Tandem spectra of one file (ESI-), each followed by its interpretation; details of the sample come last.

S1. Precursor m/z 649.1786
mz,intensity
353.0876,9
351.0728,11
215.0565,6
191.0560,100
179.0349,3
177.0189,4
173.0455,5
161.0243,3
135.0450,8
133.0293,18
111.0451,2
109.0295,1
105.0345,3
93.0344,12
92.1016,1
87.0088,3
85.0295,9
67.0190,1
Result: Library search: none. No confident formula. Fragments with one fitting formula: 173.0455 C7H9O5-, 93.0344 C6H5O-, 85.0295 C4H5O2-. Energy setting: 27.5.

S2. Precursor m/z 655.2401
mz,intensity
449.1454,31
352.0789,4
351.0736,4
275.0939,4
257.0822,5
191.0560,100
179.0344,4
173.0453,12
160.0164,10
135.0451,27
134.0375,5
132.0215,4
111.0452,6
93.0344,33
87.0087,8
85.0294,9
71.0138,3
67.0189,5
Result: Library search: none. Tentative formulas, best first: C35H35N4O9- (100% of fragment height). Fragments with one fitting formula: 173.0453 C7H9O5-, 111.0452 C6H7O2-, 93.0344 C6H5O-, 87.0087 C3H3O3-, 85.0294 C4H5O2-, 67.0189 C4H3O-. Often a marker: 93.0344 (phenolate); isomers are possible. Energy setting: 27.5.

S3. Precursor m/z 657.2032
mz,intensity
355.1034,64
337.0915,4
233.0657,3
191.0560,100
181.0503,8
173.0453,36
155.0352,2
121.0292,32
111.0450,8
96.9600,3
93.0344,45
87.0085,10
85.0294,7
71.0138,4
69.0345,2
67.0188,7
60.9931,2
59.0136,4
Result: Best ion formula, uncertain: C29H37O17-. Energy setting: 27.5.
Assigned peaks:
- 355.1034: C16H19O9-
- 191.0560: C7H11O6-
- 181.0503: C9H9O4-
- 173.0453: C7H9O5-
- 121.0292: C7H5O2-
- 111.0450: C6H7O2-
- 93.0344: C6H5O-
- 87.0085: C3H3O3-
- 85.0294: C4H5O2-
- 71.0138: C3H3O2-
- 67.0188: C4H3O-

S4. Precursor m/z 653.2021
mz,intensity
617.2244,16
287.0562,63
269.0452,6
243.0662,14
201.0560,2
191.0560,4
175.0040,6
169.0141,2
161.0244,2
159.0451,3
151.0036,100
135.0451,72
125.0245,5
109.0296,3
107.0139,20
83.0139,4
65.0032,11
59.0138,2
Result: Best ion formula, uncertain: C37H33O11-. Energy setting: 27.5.
Assigned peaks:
- 287.0562: C15H11O6-
- 269.0452: C15H9O5-
- 243.0662: C14H11O4-
- 191.0560: C7H11O6-
- 135.0451: C8H7O2-
- 125.0245: C6H5O3-
- 83.0139: C4H3O2-
- 65.0032: C4HO-

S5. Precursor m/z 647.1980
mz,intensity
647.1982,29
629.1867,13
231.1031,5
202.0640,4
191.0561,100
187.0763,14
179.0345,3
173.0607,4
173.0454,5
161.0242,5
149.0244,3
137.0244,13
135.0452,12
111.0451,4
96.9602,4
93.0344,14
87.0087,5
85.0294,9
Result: Best ion formula, uncertain: C31H35O15-. Energy setting: 27.5.
Assigned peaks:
- 647.1982: C31H35O15- (precursor)
- 629.1867: C31H33O14- (loss of H2O)
- 231.1031: C14H15O3-
- 191.0561: C7H11O6-
- 187.0763: C12H11O2-
- 173.0607: C11H9O2-
- 173.0454: C7H9O5-
- 161.0242: C9H5O3-
- 137.0244: C7H5O3-
- 135.0452: C8H7O2-
- 93.0344: C6H5O-
- 87.0087: C3H3O3-
- 85.0294: C4H5O2-

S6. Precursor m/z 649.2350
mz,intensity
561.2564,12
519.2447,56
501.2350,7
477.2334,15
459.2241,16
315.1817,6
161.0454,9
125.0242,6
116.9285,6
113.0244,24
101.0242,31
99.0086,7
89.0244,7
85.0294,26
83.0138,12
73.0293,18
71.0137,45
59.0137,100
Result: Best ion formula, uncertain: C28H41O17-. Energy setting: 27.5.
Assigned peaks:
- 561.2564: C26H41O13- (loss of C2O4)
- 519.2447: C24H39O12-
- 501.2350: C24H37O11-
- 477.2334: C22H37O11-
- 459.2241: C22H35O10-
- 315.1817: C16H27O6-
- 161.0454: C6H9O5-
- 125.0242: C6H5O3-
- 113.0244: C5H5O3-
- 101.0242: C4H5O3-
- 99.0086: C4H3O3-
- 89.0244: C3H5O3-
- 85.0294: C4H5O2-
- 83.0138: C4H3O2-
- 73.0293: C3H5O2-
- 71.0137: C3H3O2-
- 59.0137: C2H3O2-

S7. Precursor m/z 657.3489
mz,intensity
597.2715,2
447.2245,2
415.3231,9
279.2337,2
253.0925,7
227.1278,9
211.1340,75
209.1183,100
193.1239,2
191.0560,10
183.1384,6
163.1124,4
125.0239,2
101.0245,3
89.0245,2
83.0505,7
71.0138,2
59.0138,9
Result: Ion C33H53O13-, likely [M-H]- of C33H54O13; structure open. Energy setting: 27.5.
Assigned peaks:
- 253.0925: C9H17O8-
- 227.1278: C12H19O4-
- 211.1340: C12H19O3-
- 209.1183: C12H17O3-
- 191.0560: C7H11O6-
- 183.1384: C11H19O2-
- 163.1124: C11H15O-
- 83.0505: C5H7O-
- 59.0138: C2H3O2-

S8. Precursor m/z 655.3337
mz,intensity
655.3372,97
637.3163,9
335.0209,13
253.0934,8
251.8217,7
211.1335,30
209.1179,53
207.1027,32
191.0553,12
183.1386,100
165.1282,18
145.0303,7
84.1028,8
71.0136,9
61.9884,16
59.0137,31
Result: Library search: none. Tentative formulas, best first: C34H47N4O9- (83% of fragment height). Fragments with one fitting formula: 165.1282 C11H17O-, 71.0136 C3H3O2-, 59.0137 C2H3O2-. Energy setting: 27.5.

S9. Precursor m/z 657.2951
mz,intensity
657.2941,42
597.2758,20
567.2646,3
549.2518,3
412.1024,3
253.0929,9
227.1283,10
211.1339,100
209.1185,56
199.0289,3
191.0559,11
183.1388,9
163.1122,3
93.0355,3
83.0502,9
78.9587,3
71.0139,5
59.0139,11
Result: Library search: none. No confident formula. Neutral losses: C2H4O2 to 597.2758. Fragments with one fitting formula: 83.0502 C5H7O-, 59.0139 C2H3O2-. Energy setting: 27.5.

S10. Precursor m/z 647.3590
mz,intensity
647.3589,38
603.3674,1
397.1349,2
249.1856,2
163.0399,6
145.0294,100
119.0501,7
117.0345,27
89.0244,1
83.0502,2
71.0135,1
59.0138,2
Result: Best ion formula, uncertain: C39H51O8-. Energy setting: 27.5.
Assigned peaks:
- 647.3589: C39H51O8- (precursor)
- 163.0399: C9H7O3-
- 145.0294: C9H5O2-
- 119.0501: C8H7O-
- 117.0345: C8H5O-

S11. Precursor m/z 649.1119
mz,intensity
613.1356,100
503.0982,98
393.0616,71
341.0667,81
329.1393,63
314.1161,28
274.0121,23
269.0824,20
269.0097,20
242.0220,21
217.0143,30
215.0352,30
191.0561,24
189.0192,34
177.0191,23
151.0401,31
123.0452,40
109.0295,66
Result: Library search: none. No confident formula. Neutral losses: HCl to 613.1356. Fragments with one fitting formula: 123.0452 C7H7O2-, 109.0295 C6H5O2-. Energy setting: 27.5.

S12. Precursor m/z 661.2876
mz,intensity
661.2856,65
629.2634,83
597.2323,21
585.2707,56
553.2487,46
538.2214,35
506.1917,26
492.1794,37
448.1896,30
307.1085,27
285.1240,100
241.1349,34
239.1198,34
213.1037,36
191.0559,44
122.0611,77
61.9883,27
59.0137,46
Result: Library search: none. No confident formula. Neutral losses: CH4O to 629.2634. Fragments with one fitting formula: 122.0611 C7H8NO-, 59.0137 C2H3O2-. Energy setting: 27.5.

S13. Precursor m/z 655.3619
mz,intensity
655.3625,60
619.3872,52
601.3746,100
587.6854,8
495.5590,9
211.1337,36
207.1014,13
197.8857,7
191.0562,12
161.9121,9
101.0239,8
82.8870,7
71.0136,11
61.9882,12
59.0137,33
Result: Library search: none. No confident formula. Neutral losses: HCl to 619.3872. Fragments with one fitting formula: 101.0239 C4H5O3-, 71.0136 C3H3O2-, 59.0137 C2H3O2-. Energy setting: 27.5.

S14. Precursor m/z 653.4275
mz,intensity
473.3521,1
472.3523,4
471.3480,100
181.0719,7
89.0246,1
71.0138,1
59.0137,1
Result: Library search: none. Tentative formulas, best first: C37H57N4O6- (100% of fragment height); C35H62N2O7P- (100% of fragment height). Energy setting: 27.5.

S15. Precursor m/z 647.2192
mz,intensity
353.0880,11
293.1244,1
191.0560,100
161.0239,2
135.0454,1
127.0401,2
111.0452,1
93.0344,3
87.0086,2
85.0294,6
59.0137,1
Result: Ion C28H39O17-, likely [M-H]- of C28H40O17; structure open. Energy setting: 27.5.
Assigned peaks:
- 353.0880: C16H17O9-
- 191.0560: C7H11O6-
- 85.0294: C4H5O2-

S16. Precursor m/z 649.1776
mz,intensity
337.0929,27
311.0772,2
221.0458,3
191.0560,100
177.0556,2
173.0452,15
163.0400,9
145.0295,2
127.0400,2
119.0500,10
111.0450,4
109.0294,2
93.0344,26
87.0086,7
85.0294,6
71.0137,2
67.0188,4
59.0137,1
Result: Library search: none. Tentative formulas, best first: C30H33O16- (100% of fragment height). Top candidate: [M-H]- of C30H34O16. Under C30H33O16-: main product ions: 337.0929 C16H17O8-, 191.0560 C7H11O6-, 173.0452 C7H9O5-, 163.0400 C9H7O3-, 119.0500 C8H7O-, 111.0450 C6H7O2-, 93.0344 C6H5O-, 87.0086 C3H3O3-, 85.0294 C4H5O2-, 67.0188 C4H3O-. Energy setting: 27.5.

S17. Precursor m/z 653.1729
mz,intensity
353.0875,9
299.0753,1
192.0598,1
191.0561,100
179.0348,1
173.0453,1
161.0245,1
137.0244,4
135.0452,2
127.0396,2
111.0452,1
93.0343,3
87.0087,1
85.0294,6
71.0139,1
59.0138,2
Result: Ion C29H33O17-, likely [M-H]- of C29H34O17; structure open. Energy setting: 27.5.
Assigned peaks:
- 353.0875: C16H17O9-
- 191.0561: C7H11O6-
- 85.0294: C4H5O2-

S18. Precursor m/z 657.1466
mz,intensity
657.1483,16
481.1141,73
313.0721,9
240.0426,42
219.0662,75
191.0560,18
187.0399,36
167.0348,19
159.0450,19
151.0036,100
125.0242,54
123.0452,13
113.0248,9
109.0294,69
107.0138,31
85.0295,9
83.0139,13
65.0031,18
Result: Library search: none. Tentative formulas, best first: C31H29O16- (100% of fragment height). Top candidate: [M-H]- of C31H30O16. Under C31H29O16-: fragment formulas: 481.1141 C25H21O10-, 313.0721 C17H13O6-, 219.0662 C12H11O4-, 191.0560 C7H11O6-, 187.0399 C11H7O3-, 167.0348 C8H7O4-, 159.0450 C10H7O2-, 125.0242 C6H5O3-, 123.0452 C7H7O2-, 113.0248 C5H5O3-, 109.0294 C6H5O2-, 85.0295 C4H5O2-, 83.0139 C4H3O2-, 65.0031 C4HO-. Neutral losses: C6H8O6 to 481.1141. Energy setting: 27.5.

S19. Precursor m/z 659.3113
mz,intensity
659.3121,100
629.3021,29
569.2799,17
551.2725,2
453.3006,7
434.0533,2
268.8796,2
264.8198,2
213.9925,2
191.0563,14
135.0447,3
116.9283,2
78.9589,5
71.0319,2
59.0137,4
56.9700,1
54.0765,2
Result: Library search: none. No confident formula. Neutral losses: CH2O to 629.3021. Fragments with one fitting formula: 59.0137 C2H3O2-. Energy setting: 27.5.

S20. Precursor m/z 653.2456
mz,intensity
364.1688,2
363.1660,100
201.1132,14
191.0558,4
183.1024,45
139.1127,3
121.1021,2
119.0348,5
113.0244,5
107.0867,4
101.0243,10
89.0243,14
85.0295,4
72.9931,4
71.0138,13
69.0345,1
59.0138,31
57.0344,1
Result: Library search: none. Tentative formulas, best first: C31H41O15- (100% of fragment height). Fragments with one fitting formula: 119.0348 C4H7O4-, 113.0244 C5H5O3-, 101.0243 C4H5O3-, 89.0243 C3H5O3-, 71.0138 C3H3O2-, 59.0138 C2H3O2-. Energy setting: 27.5.

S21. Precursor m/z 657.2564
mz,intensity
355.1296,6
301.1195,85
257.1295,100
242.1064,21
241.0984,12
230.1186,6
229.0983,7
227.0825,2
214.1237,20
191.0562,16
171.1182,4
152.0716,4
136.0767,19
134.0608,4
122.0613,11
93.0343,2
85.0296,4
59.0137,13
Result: Best ion formula, uncertain: C35H37N4O9-. Energy setting: 27.5.
Assigned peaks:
- 355.1296: C19H19N2O5-
- 301.1195: C16H17N2O4-
- 257.1295: C15H17N2O2-
- 242.1064: C14H14N2O2-•
- 241.0984: C14H13N2O2-
- 230.1186: C14H16NO2-
- 229.0983: C13H13N2O2-
- 214.1237: C14H16NO-
- 191.0562: C7H11O6-
- 171.1182: C13H15-
- 136.0767: C8H10NO-
- 134.0608: C8H8NO-
- 122.0613: C7H8NO-
- 85.0296: C4H5O2-
- 59.0137: C2H3O2-

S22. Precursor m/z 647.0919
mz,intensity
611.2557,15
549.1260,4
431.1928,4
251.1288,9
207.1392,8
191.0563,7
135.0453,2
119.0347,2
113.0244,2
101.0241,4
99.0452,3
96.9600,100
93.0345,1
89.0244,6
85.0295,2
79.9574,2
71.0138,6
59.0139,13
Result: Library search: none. No confident formula. Fragments with one fitting formula: 89.0244 C3H5O3-, 71.0138 C3H3O2-, 59.0139 C2H3O2-. Energy setting: 27.5.

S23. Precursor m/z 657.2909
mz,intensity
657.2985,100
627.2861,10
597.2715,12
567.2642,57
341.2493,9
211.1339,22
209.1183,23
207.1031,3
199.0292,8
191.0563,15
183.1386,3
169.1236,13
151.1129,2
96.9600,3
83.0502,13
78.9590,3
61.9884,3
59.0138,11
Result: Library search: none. No confident formula. Neutral losses: C2H4O2 to 597.2715. Fragments with one fitting formula: 169.1236 C10H17O2-, 83.0502 C5H7O-, 59.0138 C2H3O2-. Energy setting: 27.5.

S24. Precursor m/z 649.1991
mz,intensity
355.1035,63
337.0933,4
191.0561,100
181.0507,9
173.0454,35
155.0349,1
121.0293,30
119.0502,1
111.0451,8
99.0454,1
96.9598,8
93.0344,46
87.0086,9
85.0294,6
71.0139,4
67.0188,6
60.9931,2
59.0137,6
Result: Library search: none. Tentative formulas, best first: C27H37O18- (94% of fragment height). Under C27H37O18-: main product ions: 355.1035 C16H19O9-, 191.0561 C7H11O6-, 181.0507 C9H9O4-, 173.0454 C7H9O5-, 121.0293 C7H5O2-, 111.0451 C6H7O2-, 93.0344 C6H5O-, 87.0086 C3H3O3-, 85.0294 C4H5O2-, 71.0139 C3H3O2-, 67.0188 C4H3O-, 59.0137 C2H3O2-. Energy setting: 27.5.

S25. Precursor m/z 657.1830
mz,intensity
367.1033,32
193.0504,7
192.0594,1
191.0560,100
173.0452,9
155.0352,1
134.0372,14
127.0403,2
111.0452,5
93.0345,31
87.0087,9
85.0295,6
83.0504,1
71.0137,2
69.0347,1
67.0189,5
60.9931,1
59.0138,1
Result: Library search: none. Tentative formulas, best first: C32H33O15- (98% of fragment height). Fragments with one fitting formula: 111.0452 C6H7O2-, 93.0345 C6H5O-, 87.0087 C3H3O3-, 85.0295 C4H5O2-. Often a marker: 93.0345 (phenolate); isomers are possible. Energy setting: 27.5.

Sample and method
Organism listed for the study: Nerium oleander
Instrument: Q Exactive
Title: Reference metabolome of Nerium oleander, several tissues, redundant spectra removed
